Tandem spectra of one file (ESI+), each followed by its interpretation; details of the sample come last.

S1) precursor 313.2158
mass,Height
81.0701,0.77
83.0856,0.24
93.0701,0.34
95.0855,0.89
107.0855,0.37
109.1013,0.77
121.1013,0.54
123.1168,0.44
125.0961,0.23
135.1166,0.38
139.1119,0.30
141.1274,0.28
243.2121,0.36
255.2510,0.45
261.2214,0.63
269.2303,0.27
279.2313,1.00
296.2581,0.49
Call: Likely formula C21H28O2 ([M+H]+, ion C21H29O2+). (p = 0.76). Retention 289 s.
Annotated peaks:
81.0701: C6H9+
83.0856: C6H11+
93.0701: C7H9+
95.0855: C7H11+
107.0855: C8H11+
109.1013: C8H13+
121.1013: C9H13+
123.1168: C9H15+
125.0961: C8H13O+
135.1166: C10H15+
139.1119: C9H15O+
141.1274: C9H17O+
Candidates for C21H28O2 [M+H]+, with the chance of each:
Avarone, CC1=CCCC2C1(C)CCC(C)C2(C)CC1=CC(=O)C=CC1=O (18%)
not listed (82%)

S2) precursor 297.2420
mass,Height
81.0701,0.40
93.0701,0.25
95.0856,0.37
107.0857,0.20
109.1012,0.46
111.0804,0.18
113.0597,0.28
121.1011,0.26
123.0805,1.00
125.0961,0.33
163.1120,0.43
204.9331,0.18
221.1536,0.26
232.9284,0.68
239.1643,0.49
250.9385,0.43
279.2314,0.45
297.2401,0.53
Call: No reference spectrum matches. Formula: undetermined. Losses from the precursor: H2O to 279.2314. Low-mass fragments fit 125.0961 C8H13O+, 123.0805 C8H11O+, 121.1011 C9H13+, 113.0597 C6H9O2+, 111.0804 C7H11O+, 109.1012 C8H13+, 107.0857 C8H11+, 95.0856 C7H11+, 93.0701 C7H9+, 81.0701 C6H9+. Retention 270 s.

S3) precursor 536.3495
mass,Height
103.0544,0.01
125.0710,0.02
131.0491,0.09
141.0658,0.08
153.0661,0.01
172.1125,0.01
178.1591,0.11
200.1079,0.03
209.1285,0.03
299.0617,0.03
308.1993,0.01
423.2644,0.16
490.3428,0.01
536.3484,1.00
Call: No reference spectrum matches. Formula candidates: C32H46N3O4+, score 0.28. Low-mass fragments fit 141.0658 C6H9N2O2+, 125.0710 C6H9N2O+. Retention 262 s.

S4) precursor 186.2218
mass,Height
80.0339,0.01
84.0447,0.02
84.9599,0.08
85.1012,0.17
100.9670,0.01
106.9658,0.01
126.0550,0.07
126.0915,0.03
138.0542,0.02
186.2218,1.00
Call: Ion formula C12H28N+; adduct and structure open. Retention 267 s.

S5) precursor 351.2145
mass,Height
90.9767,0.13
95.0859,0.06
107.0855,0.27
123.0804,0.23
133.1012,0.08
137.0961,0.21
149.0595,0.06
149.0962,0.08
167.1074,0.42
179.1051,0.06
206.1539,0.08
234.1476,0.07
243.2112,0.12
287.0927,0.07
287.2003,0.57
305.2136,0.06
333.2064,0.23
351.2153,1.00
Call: Ion formula probably C18H32NaO5+. The call may need more than this one scan. (p = 0.64). Retention 261 s.
Annotated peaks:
95.0859: C7H11+
107.0855: C8H11+
123.0804: C8H11O+
133.1012: C10H13+
137.0961: C9H13O+
149.0595: C9H9O2+
149.0962: C10H13O+
167.1074: C10H15O2+
179.1051: C9H16NaO2+
351.2153: precursor

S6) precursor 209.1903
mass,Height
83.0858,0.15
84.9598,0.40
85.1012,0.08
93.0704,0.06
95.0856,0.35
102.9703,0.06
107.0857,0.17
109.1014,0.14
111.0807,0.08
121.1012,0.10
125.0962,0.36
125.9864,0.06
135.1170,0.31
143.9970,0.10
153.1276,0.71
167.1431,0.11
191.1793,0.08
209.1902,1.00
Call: Ion formula C14H25O+; adduct and structure open. (p = 1.00). Retention 280 s.
Annotated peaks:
83.0858: C6H11+
85.1012: C6H13+
93.0704: C7H9+
95.0856: C7H11+
107.0857: C8H11+
109.1014: C8H13+
111.0807: C7H11O+ (C7H14 lost)
121.1012: C9H13+ (C5H12O lost)
125.0962: C8H13O+ (C6H12 lost)
135.1170: C10H15+ (C4H10O lost)
153.1276: C10H17O+ (C4H8 lost)
167.1431: C11H19O+ (C3H6 lost)
191.1793: C14H23+ (H2O lost)
209.1902: precursor
Candidates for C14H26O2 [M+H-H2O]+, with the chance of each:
2,4,7,9-Tetramethyl-5-decyne-4,7-diol, CC(C)CC(C)(O)C#CC(C)(O)CC(C)C (30%)
not listed (70%)

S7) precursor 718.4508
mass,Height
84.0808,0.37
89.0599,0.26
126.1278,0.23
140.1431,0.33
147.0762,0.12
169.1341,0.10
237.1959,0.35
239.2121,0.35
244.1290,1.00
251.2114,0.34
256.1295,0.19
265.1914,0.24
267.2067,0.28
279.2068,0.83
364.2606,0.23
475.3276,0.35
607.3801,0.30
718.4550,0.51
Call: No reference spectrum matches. Formula: undetermined. Low-mass fragments fit 169.1341 C9H17N2O+, 147.0762 C5H11N2O3+, 140.1431 C9H18N+, 126.1278 C8H16N+, 89.0599 C4H9O2+, 84.0808 C5H10N+. Retention 274 s.

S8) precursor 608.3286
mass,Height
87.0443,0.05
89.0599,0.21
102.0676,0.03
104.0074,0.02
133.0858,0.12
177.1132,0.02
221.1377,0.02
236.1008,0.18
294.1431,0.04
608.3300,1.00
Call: Ion formula probably C32H47N3NaO7+. This ion alone may not settle the call. (p = 0.63). Retention 263 s.
Annotated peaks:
87.0443: C4H7O2+
236.1008: C9H15N3NaO3+
294.1431: C12H21N3NaO4+
608.3300: precursor

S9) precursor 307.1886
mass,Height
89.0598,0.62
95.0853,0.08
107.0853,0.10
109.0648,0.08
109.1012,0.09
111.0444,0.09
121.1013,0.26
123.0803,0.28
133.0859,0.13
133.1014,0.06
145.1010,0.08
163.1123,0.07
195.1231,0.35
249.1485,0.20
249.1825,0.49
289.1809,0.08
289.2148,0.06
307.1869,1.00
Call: Ion formula probably C16H28NaO4+. The call may need more than this one scan. (p = 0.67). Retention 282 s.
Annotated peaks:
95.0853: C7H11+
107.0853: C8H11+
109.0648: C7H9O+
109.1012: C8H13+
111.0444: C6H7O2+
121.1013: C9H13+
123.0803: C8H11O+
133.1014: C10H13+
145.1010: C11H13+
163.1123: C11H15O+
249.1825: C14H26NaO2+ (C2H2O2 lost)
307.1869: precursor

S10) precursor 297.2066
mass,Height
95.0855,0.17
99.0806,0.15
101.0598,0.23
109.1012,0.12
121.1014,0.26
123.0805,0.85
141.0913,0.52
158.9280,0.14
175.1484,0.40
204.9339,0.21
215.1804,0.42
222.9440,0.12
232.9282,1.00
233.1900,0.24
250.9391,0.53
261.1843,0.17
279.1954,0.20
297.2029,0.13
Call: Ion formula C17H29O4+; adduct and structure open. (p = 0.99). Retention 262 s.
Annotated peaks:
95.0855: C7H11+
99.0806: C6H11O+
101.0598: C5H9O2+
109.1012: C8H13+
121.1014: C9H13+
123.0805: C8H11O+
141.0913: C8H13O2+
175.1484: C13H19+
215.1804: C16H23+ (CH6O4 lost)
233.1900: C16H25O+ (CH2O2 + H2O lost)
261.1843: C17H25O2+ (2 H2O lost)
279.1954: C17H27O3+ (H2O lost)
297.2029: precursor

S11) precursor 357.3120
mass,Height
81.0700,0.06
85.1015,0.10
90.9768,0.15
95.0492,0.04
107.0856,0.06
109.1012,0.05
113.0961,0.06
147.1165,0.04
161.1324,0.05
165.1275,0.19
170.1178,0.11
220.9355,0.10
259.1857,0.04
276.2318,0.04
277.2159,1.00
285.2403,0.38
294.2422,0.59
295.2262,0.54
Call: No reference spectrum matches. Formula: undetermined. Low-mass fragments fit 170.1178 C9H16NO2+, 165.1275 C11H17O+, 113.0961 C7H13O+, 107.0856 C8H11+, 85.1015 C6H13+, 81.0700 C6H9+. Retention 265 s.

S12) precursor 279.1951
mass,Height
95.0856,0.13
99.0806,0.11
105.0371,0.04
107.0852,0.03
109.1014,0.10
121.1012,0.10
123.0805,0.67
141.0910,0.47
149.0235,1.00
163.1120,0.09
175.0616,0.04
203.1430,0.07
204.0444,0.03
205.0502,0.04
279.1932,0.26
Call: Ion formula C17H27O3+; adduct and structure open. (p = 0.96). Retention 281 s.
Annotated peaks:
95.0856: C7H11+
99.0806: C6H11O+
109.1014: C8H13+
121.1012: C9H13+
123.0805: C8H11O+
141.0910: C8H13O2+
163.1120: C11H15O+
203.1430: C14H19O+ (C3H8O2 lost)
279.1932: precursor

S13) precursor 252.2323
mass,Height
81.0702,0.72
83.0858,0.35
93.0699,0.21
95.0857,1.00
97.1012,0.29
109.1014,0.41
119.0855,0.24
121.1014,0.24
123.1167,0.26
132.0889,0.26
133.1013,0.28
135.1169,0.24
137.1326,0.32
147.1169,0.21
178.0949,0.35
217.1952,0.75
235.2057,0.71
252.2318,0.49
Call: Likely formula C16H29NO ([M+H]+, ion C16H30NO+). (p = 0.77). Retention 272 s.
Annotated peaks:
81.0702: C6H9+
83.0858: C6H11+
93.0699: C7H9+
95.0857: C7H11+
97.1012: C7H13+
109.1014: C8H13+
119.0855: C9H11+
121.1014: C9H13+
123.1167: C9H15+
133.1013: C10H13+
135.1169: C10H15+
137.1326: C10H17+
217.1952: C16H25+ (H2O + NH3 lost)
235.2057: C16H27O+ (NH3 lost)
252.2318: precursor

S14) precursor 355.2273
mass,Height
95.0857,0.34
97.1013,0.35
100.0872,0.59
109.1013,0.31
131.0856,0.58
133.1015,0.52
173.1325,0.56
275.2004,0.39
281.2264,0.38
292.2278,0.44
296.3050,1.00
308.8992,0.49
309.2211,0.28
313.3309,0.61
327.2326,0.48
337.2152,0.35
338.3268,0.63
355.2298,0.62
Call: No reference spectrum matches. Formula: undetermined. Losses from the precursor: CO to 327.2326, CH2O2 to 309.2211, C2H2O3 to 281.2264. Low-mass fragments fit 173.1325 C13H17+, 133.1015 C10H13+, 131.0856 C10H11+, 109.1013 C8H13+, 97.1013 C7H13+, 95.0857 C7H11+. Retention 287 s.

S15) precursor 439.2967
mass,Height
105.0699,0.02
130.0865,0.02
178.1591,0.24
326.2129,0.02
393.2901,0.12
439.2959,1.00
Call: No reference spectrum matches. Formula candidates: C27H39N2O3+, score 0.87. The first would be C27H38N2O3 as [M+H]+. Assuming C27H39N2O3+: fragments: 393.2901 C26H37N2O+, 326.2129 C21H28NO2+, 178.1591 C12H20N+, 130.0865 C6H12NO2+, 105.0699 C8H9+. Losses from the precursor: CH2O2 to 393.2901. Retention 264 s.

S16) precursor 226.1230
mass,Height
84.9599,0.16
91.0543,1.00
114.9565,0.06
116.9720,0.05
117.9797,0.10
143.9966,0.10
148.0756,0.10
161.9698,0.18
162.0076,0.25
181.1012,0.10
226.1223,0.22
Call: Likely formula C15H15NO ([M+H]+, ion C15H16NO+). (p = 0.81). Retention 268 s.
Annotated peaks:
91.0543: C7H7+
148.0756: C9H10NO+ (C6H6 lost)
181.1012: C14H13+ (CH3NO lost)
226.1223: precursor
Candidates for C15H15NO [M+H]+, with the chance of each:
N-Benzyl-2-phenylacetamide, O=C(Cc1ccccc1)NCc1ccccc1 (35%)
N,N-dibenzylformamide, O=CN(Cc1ccccc1)Cc1ccccc1 (4%)
not listed (61%)

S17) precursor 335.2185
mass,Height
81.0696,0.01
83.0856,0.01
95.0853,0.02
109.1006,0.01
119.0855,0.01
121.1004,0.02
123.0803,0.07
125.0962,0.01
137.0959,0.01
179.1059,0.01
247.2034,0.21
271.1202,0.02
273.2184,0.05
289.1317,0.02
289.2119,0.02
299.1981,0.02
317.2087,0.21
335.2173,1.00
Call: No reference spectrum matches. Formula candidates: C18H32NaO4+, score 0.15. Losses from the precursor: H2O to 317.2087. Low-mass fragments fit 125.0962 C8H13O+, 119.0855 C9H11+, 109.1006 C8H13+, 95.0853 C7H11+, 81.0696 C6H9+. Retention 291 s.

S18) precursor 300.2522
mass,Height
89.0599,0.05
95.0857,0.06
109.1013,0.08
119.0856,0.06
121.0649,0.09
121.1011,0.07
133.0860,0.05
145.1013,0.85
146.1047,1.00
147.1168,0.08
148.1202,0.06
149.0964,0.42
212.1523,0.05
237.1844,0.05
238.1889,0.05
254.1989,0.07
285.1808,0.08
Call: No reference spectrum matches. Formula: undetermined. Low-mass fragments fit 133.0860 C6H13O3+, 109.1013 C8H13+, 95.0857 C7H11+, 89.0599 C4H9O2+. Retention 275 s.

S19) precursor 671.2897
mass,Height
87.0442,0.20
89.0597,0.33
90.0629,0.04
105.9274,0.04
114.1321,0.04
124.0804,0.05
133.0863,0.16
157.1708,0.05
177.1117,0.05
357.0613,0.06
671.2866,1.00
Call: Likely formula C30H48O15 ([M+Na]+, ion C30H48NaO15+). Likely class: Carboxylic acids and derivatives. This ion alone may not settle the call. (p = 0.89). Retention 272 s.
Annotated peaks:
87.0442: C4H7O2+
89.0597: C4H9O2+
133.0863: C6H13O3+
177.1117: C8H17O4+
357.0613: C18H13O8+
671.2866: precursor

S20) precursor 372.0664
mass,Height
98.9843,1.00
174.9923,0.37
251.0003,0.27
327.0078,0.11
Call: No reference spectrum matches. Formula candidates: C9H20NNaO11P+, score 0.52. The first would be C9H20NO11P as [M+Na]+. Losses from the precursor: C2H7N to 327.0078. Retention 278 s.

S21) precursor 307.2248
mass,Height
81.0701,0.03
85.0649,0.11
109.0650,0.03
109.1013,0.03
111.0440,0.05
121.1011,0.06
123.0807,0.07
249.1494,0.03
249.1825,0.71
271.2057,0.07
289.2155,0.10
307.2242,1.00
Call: Ion formula probably C17H32NaO3+. (p = 0.79). Retention 287 s.
Annotated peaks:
81.0701: C6H9+
85.0649: C5H9O+
109.0650: C7H9O+
109.1013: C8H13+
111.0440: C6H7O2+
121.1011: C9H13+
123.0807: C8H11O+
249.1825: C14H26NaO2+ (C3H6O lost)
307.2242: precursor

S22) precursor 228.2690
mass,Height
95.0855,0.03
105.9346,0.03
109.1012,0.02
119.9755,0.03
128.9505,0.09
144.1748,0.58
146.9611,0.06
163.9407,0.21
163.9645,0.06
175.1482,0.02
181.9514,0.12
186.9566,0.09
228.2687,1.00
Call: Ion formula C15H34N+; adduct and structure open. Retention 264 s.

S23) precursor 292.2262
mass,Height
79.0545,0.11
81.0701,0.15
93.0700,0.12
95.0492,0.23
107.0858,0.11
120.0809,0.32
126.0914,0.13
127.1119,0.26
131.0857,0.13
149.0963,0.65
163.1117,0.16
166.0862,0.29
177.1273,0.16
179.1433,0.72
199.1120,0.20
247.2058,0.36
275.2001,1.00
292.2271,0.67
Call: Ion formula probably C18H30NO2+. (p = 0.81). Retention 285 s.
Annotated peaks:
79.0545: C6H7+
81.0701: C6H9+
93.0700: C7H9+
95.0492: C6H7O+
107.0858: C8H11+
120.0809: C8H10N+
126.0914: C7H12NO+
127.1119: C8H15O+
131.0857: C10H11+
149.0963: C10H13O+
163.1117: C11H15O+
166.0862: C9H12NO2+
177.1273: C12H17O+
179.1433: C12H19O+
247.2058: C17H27O+ (CH3NO lost)
275.2001: C18H27O2+ (NH3 lost)
292.2271: precursor

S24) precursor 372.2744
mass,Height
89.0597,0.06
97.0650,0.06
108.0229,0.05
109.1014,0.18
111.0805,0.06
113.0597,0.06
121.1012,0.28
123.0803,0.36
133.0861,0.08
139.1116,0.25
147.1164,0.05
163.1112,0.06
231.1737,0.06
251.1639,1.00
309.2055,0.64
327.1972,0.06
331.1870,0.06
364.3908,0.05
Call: Likely formula C20H34O5 ([M+NH4]+, ion C20H38NO5+). (p = 0.76). Retention 265 s.
Annotated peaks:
97.0650: C6H9O+
109.1014: C8H13+
111.0805: C7H11O+
113.0597: C6H9O2+
121.1012: C9H13+
123.0803: C8H11O+
139.1116: C9H15O+
147.1164: C11H15+
163.1112: C11H15O+
309.2055: C18H29O4+ (C2H9NO lost)

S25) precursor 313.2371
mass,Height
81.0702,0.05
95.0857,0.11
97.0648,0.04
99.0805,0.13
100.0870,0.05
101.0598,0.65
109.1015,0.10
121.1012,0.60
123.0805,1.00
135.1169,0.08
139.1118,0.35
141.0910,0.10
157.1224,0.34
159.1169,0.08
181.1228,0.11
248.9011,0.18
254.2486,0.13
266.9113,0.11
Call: Ion formula probably C18H33O4+. (p = 0.79). Retention 282 s.
Annotated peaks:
81.0702: C6H9+
95.0857: C7H11+
99.0805: C6H11O+
101.0598: C5H9O2+
109.1015: C8H13+
121.1012: C9H13+
123.0805: C8H11O+
135.1169: C10H15+
139.1118: C9H15O+
141.0910: C8H13O2+
157.1224: C9H17O2+
159.1169: C12H15+
181.1228: C11H17O2+

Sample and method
Source: Amycolatopsis
Acquired on: Q-Exactive
Preparation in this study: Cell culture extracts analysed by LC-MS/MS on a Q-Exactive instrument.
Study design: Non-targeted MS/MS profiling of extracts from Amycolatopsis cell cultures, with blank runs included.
Method: Q-Exactive LC-MS/MS
Material: cell culture extract
Dataset: Amycolatopsis Extracts
